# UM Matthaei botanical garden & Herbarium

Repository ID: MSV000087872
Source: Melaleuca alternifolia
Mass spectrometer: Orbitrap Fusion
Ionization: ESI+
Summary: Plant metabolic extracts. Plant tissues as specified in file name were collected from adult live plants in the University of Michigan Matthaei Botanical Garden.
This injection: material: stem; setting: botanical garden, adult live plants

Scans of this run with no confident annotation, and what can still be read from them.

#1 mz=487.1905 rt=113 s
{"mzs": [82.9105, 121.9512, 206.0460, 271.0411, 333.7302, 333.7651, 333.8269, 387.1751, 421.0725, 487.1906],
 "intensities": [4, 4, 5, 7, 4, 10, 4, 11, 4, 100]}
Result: The ion is C19H32N2NaO11+. Another ion of the same compound would help confirm this.

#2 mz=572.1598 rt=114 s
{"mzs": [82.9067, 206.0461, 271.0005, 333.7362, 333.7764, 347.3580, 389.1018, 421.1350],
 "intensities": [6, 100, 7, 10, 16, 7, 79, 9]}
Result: Ion formula probably C22H31NNaO15+. Another ion of the same compound would help confirm this.

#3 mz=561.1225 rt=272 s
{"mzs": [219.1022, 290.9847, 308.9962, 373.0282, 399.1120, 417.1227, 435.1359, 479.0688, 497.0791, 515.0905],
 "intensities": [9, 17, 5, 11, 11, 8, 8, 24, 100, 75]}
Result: Ion formula probably C26H25O14+. This scan alone may not settle the call. Much of the strong signal is not assigned to this ion.

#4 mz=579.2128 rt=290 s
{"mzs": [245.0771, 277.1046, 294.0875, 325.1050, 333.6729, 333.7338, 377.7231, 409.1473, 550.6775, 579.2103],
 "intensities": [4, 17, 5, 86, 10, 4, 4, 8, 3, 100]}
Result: Formula candidates: C34H31N2O7+ (58% of fragment height). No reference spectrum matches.

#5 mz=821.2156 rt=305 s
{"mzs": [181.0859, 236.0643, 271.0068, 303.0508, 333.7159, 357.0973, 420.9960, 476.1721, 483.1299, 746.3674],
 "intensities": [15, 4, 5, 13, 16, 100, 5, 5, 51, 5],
 "annotation": ["C10H13O3+", "", "", "C15H11O7+", "", "C19H17O7+", "C6H13O21+", "", "C25H23O10+", ""]}
Result: Ion formula probably C37H41O21+. Confidence 0.68.

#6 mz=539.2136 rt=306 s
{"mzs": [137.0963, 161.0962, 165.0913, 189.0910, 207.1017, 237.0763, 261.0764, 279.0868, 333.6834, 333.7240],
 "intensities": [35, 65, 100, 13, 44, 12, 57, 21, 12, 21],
 "annotation": ["C9H13O+", "C11H13O+", "C10H13O2+", "C12H13O2+", "C12H15O3+", "C12H13O5+", "C14H13O5+", "C14H15O6+", "", ""]}
Result: The ion is C26H35O12+. This scan alone may not settle the call. Confidence 0.91.

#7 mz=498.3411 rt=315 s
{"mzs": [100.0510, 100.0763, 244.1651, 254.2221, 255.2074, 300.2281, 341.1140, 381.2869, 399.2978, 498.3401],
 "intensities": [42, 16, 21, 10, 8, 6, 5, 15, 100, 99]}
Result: Small ions: 100.0763 C5H10NO+. No formula scored well. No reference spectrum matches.

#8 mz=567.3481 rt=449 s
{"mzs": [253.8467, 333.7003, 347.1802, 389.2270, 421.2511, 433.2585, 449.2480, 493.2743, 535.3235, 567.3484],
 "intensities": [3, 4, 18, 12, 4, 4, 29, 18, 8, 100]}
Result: Losses from the precursor: CH4O to 535.3235. Formula candidates: C38H47O4+ (63% of fragment height); C26H51N2O11+ (63% of fragment height). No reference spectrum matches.

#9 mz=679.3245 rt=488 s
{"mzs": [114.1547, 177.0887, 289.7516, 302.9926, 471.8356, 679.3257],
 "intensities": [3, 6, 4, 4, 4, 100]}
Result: Ion formula probably C40H48NaO8+.

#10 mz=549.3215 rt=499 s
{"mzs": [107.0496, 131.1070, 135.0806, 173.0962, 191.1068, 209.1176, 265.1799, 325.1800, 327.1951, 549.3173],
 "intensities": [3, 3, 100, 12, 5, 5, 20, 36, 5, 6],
 "annotation": ["", "", "C9H11O+", "C12H13O+", "C12H15O2+", "C12H17O3+", "C16H25O3+", "C21H25O3+", "C21H27O3+", "C34H45O6+ (precursor)"]}
Result: Ion formula probably C34H45O6+. Confidence 0.54.

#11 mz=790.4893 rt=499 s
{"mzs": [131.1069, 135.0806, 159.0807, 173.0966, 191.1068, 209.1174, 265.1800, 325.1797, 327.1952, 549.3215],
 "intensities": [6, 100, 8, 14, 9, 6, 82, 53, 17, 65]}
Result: Small ions: 135.0806 C9H11O+, 131.1069 C7H15O2+. No formula scored well. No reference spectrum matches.

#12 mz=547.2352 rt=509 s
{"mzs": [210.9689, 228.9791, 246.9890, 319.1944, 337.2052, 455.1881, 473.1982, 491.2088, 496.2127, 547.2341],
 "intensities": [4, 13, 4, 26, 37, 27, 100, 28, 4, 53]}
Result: Formula candidates: C27H40NaO8S+ (90% of fragment height). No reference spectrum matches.
